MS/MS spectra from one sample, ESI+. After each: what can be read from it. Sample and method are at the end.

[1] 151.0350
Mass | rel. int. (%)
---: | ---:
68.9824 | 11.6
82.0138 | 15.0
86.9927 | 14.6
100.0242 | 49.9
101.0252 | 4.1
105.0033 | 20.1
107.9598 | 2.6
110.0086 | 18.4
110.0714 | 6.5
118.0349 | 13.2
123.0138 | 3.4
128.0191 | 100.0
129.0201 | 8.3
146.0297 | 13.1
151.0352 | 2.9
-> Reads as magnesium adduct ion (MgC5H7N2O2+). RT = 0.2 min

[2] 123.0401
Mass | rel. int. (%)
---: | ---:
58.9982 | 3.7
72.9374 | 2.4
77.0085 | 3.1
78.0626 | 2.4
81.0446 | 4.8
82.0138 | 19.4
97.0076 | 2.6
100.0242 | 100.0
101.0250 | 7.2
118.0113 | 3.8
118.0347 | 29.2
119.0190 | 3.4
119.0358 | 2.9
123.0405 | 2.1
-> Reads as magnesium adduct ion (MgC4H7N2O+). RT = 0.2 min

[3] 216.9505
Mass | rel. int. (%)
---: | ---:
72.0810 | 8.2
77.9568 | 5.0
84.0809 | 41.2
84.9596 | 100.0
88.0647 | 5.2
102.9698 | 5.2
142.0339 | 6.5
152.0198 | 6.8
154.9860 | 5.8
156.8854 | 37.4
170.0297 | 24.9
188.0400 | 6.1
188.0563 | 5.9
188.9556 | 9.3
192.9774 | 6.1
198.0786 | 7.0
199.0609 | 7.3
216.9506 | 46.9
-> Likely inorganic or metal-containing ion. A better scan would help confirm this. RT = 0.2 min

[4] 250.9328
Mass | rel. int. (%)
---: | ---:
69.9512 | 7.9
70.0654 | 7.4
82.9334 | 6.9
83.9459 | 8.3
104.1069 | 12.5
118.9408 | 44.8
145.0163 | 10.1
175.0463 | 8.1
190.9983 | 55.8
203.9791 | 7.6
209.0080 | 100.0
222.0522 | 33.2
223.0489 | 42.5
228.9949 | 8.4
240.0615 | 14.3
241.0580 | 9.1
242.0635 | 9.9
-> No formula scored well. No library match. RT = 0.2 min

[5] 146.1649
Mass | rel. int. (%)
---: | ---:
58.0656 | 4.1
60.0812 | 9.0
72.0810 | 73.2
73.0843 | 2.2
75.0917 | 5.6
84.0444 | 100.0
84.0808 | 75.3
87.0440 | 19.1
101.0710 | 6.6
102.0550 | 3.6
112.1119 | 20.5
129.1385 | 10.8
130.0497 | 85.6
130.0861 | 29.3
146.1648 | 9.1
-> The ion is C7H20N3+. Much of the strong signal is not assigned to this ion. RT = 0.2 min

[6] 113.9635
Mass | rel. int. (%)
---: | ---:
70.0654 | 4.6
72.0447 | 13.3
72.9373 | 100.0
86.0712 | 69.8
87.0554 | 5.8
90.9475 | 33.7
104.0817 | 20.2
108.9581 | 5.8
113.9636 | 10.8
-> Reads as iron adduct ion (FeC2H4NO+). RT = 0.2 min

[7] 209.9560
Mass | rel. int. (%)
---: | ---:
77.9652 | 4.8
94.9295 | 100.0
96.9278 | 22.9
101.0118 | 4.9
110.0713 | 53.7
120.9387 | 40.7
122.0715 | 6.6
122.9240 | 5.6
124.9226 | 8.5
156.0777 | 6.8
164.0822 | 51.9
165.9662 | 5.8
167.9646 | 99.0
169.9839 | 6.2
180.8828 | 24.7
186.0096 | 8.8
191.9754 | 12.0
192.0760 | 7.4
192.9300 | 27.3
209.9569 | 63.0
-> Likely inorganic or metal-containing ion. RT = 0.2 min

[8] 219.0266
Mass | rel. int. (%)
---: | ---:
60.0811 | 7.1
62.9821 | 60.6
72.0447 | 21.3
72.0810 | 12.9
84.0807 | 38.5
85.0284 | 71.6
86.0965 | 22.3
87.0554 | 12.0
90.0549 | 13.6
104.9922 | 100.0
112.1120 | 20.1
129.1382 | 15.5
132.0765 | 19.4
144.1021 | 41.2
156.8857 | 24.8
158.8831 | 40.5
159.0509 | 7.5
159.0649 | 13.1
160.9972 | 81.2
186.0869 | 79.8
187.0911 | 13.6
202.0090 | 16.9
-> Low-mass fragments fit 90.0549 C3H8NO2+, 87.0554 C3H7N2O+, 85.0284 C4H5O2+, 72.0447 C3H6NO+. Often a marker: 85.0284 (the acylcarnitine marker); isomers are possible. No formula scored well. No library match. RT = 0.3 min

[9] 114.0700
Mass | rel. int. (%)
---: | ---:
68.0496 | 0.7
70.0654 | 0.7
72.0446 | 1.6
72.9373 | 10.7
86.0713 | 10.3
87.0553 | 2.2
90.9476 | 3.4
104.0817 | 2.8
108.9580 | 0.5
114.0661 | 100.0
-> No formula scored well. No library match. RT = 0.3 min

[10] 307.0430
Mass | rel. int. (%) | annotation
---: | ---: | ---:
76.0217 | 54.4 | 
76.0394 | 18.8 | C2H6NO2+
84.0445 | 100.0 | C4H6NO+
116.0164 | 9.5 | 
130.0499 | 81.3 | C5H8NO3+
131.0450 | 8.7 | C4H7N2O3+
140.0165 | 4.1 | 
142.0321 | 4.9 | 
144.0116 | 9.4 | 
162.0219 | 39.9 | 
174.0384 | 9.6 | 
175.0014 | 48.1 | C5H4KN4O+
177.0324 | 22.5 | 
179.0483 | 41.6 | 
185.0379 | 3.2 | 
187.9568 | 3.9 | 
231.0422 | 21.8 | 
233.0586 | 10.3 | 
235.0212 | 3.9 | 
245.0580 | 4.0 | 
257.0770 | 3.9 | 
307.0435 | 50.7 | precursor
-> Tentative composition C10H12KN4O5+. This ion alone may not settle the call. RT = 0.3 min

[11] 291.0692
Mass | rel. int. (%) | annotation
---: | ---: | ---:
70.0654 | 11.2 | C4H8N+
88.0393 | 2.5 | 
115.0864 | 2.7 | 
116.0704 | 10.5 | C5H10NO2+
131.0450 | 2.1 | 
133.0970 | 2.8 | 
158.0559 | 2.1 | 
159.0277 | 100.0 | C5H4N4NaO+
159.0762 | 4.0 | 
160.0306 | 2.3 | 
176.0661 | 4.3 | C5H10N3O4+
268.8900 | 3.8 | 
291.0693 | 7.7 | precursor
-> Tentatively Inosine, O=c1nc[nH]c2c1ncn2C1OC(CO)C(O)C1O or a related isomer (C10H12N4O5, [M+Na]+). Likely class: Purine nucleosides. RT = 0.3 min.
Chance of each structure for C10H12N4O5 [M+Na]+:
43% Inosine, O=c1nc[nH]c2c1ncn2C1OC(CO)C(O)C1O
4% O=C1N=CN=C2C1C=NN2C1OC(CO)C(O)C1O
3% 2-(hydroxymethyl)-5-(7H-purin-6-yloxy)oxolane-3,4-diol, OCC1OC(Oc2ncnc3nc[nH]c23)C(O)C1O
50% not listed

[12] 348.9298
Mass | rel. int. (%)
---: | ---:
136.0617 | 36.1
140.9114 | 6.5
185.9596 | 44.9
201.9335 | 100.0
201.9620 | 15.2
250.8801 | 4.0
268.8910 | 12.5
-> Likely inorganic or metal-containing ion. RT = 0.3 min

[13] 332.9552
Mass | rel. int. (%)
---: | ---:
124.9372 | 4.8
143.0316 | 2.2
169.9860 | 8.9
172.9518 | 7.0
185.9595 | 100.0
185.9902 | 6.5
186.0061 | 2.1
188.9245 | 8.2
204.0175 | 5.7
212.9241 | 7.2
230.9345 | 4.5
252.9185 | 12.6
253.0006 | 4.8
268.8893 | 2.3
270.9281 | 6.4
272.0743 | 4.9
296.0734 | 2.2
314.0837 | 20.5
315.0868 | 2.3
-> Likely inorganic or metal-containing ion. RT = 0.3 min

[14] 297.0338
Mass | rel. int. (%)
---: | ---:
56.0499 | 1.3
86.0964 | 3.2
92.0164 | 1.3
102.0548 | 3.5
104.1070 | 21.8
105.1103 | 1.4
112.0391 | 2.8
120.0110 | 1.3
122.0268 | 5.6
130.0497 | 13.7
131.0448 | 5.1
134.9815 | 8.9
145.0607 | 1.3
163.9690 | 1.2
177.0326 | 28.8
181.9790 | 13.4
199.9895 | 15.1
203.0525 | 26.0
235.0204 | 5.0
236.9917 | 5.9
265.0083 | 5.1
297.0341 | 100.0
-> Precursor loses CH4O to 265.0083, C6H10O5 to 134.9815. Low-mass fragments fit 130.0497 C5H8NO3+, 112.0391 C5H6NO2+, 102.0548 C4H8NO2+, 86.0964 C5H12N+. No formula scored well. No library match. RT = 0.3 min

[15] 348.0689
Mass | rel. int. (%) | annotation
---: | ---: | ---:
97.0284 | 5.4 | C5H5O2+
136.0617 | 100.0 | C5H6N5+
137.0653 | 3.2 | 
185.9597 | 3.7 | 
188.0229 | 12.7 | C7H9O4P+•
201.9335 | 10.4 | 
206.0336 | 3.9 | 
232.0137 | 3.6 | 
250.8795 | 4.2 | 
268.8909 | 17.7 | 
348.0705 | 4.8 | precursor
-> [M+H]+ of C10H14N5O7P; best candidate, uncertain: adenosine 5'-monophosphate, Nc1ncnc2c1ncn2C1OC(COP(=O)(O)O)C(O)C1O. RT = 0.3 min.
Chance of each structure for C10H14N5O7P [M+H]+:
52% adenosine 5'-monophosphate, Nc1ncnc2c1ncn2C1OC(COP(=O)(O)O)C(O)C1O
6% 2'-Adenylic acid, Nc1ncnc2c1ncn2C1OC(CO)C(O)C1OP(=O)(O)O
4% 7-(5-O-phosphono-ribofuranosyl)-7H-purin-2-amine, N=c1nc2ncn(C3OC(COP(=O)(O)O)C(O)C3O)c2c[nH]1
38% not listed

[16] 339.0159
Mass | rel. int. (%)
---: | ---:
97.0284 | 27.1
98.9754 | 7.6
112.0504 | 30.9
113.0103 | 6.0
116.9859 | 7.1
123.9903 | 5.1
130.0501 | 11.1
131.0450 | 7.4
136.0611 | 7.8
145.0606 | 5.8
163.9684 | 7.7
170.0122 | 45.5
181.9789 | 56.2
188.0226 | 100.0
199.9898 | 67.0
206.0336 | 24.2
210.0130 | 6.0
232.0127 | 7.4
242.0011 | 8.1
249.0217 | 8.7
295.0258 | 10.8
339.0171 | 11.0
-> Precursor loses CO2 to 295.0258. Low-mass fragments fit 130.0501 C5H8NO3+, 112.0504 C4H6N3O+, 97.0284 C5H5O2+. No formula scored well. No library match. RT = 0.3 min

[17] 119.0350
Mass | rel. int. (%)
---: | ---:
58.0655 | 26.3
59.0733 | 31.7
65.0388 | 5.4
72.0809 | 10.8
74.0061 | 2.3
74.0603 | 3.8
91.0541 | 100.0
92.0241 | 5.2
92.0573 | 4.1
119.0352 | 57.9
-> The ion is C5H3N4+. This ion alone may not settle the call. RT = 0.3 min

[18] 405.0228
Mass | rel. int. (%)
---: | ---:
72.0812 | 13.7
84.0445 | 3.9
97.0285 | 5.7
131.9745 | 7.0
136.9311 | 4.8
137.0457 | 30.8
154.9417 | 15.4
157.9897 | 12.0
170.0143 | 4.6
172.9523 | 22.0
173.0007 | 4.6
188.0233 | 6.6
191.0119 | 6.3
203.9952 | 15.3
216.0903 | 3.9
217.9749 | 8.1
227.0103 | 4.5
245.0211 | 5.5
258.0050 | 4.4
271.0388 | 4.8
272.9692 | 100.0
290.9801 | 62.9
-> Low-mass fragments fit 137.0457 C5H5N4O+, 97.0285 C5H5O2+, 72.0812 C4H10N+. No formula scored well. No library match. RT = 0.3 min

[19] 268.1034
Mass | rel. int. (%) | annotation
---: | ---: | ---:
136.0616 | 100.0 | C5H6N5+
137.0456 | 35.6 | C5H5N4O+
268.1035 | 11.7 | precursor
-> Tentatively Adenosine, Nc1ncnc2c1ncn2C1OC(CO)C(O)C1O or a related isomer (C10H13N5O4, [M+H]+). Likely class: Purine nucleosides. RT = 0.4 min.
Chance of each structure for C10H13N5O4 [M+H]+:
38% Adenosine, Nc1ncnc2c1ncn2C1OC(CO)C(O)C1O
6% 2-(hydroxymethyl)-5-(2-imino-1H-purin-9-yl)oxolane-3,4-diol, N=c1nc2c(c[nH]1)ncn2C1OC(CO)C(O)C1O
5% 2-(6-aminopurin-9-yl)-5-methoxyoxolane-3,4-diol, COC1OC(n2cnc3c(N)ncnc32)C(O)C1O
4% 2-(6-aminopurin-9-yl)oxane-3,4,5-triol, Nc1ncnc2c1ncn2C1OCC(O)C(O)C1O
47% not listed

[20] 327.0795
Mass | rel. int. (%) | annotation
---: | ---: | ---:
70.0654 | 6.9 | C4H8N+
75.0784 | 1.8 | 
77.0832 | 1.9 | 
84.0444 | 2.4 | 
89.0199 | 1.8 | 
152.0317 | 19.9 | C5H7NNaO3+
170.0423 | 35.4 | C5H9NNaO4+
180.0262 | 18.6 | C6H7NNaO4+
188.9241 | 3.4 | 
198.0370 | 67.7 | C6H9NNaO5+
206.0468 | 2.0 | 
211.9396 | 2.0 | 
229.9519 | 2.3 | 
305.9806 | 1.7 | 
309.0667 | 2.7 | 
327.0795 | 100.0 | precursor
-> Likely spaglumic acid, CC(=O)NC(CC(=O)O)C(=O)NC(CCC(=O)O)C(=O)O or a close isomer (C11H16N2O8, [M+Na]+). Likely class: Carboxylic acids and derivatives. RT = 0.4 min.
Chance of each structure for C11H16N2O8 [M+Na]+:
82% spaglumic acid, CC(=O)NC(CC(=O)O)C(=O)NC(CCC(=O)O)C(=O)O
9% CC(=O)NC(CC(=O)NC(CCC(=O)O)C(=O)O)C(=O)O
9% not listed

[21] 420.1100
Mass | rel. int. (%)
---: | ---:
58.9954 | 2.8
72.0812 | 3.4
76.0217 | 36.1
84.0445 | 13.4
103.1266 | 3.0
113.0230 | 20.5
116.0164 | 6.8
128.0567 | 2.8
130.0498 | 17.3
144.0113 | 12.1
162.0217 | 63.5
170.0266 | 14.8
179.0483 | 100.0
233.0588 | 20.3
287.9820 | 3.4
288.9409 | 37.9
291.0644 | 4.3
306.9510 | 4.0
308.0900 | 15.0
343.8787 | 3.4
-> Low-mass fragments fit 130.0498 C5H8NO3+, 113.0230 C5H5O3+, 84.0445 C4H6NO+. No formula scored well. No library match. RT = 0.4 min

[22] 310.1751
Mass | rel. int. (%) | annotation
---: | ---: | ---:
70.0654 | 86.7 | C4H8N+
78.0174 | 2.9 | 
98.0599 | 18.1 | C5H8NO+
116.0705 | 22.2 | C5H10NO2+
126.0548 | 25.9 | C6H8NO2+
167.1169 | 2.2 | 
195.1123 | 12.6 | C10H15N2O2+
213.1232 | 100.0 | C10H17N2O3+ loss of C5H7NO
214.1267 | 6.9 | 
310.1754 | 34.7 | precursor
-> Likely Pro-Pro-Pro, O=C(O)C1CCCN1C(=O)C1CCCN1C(=O)C1CCCN1 or a close isomer (C15H23N3O4, [M+H]+). Likely class: Polypeptides. RT = 0.4 min.
Chance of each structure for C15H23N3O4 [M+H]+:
79% Pro-Pro-Pro, O=C(O)C1CCCN1C(=O)C1CCCN1C(=O)C1CCCN1
21% not listed

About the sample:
Species: Mus musculus
Acquired on: Q Exactive
Preparation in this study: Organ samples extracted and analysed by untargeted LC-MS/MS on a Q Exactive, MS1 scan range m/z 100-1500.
Run details: sex: female
Title: ABX 3D Mouse Plates 22-28
Repository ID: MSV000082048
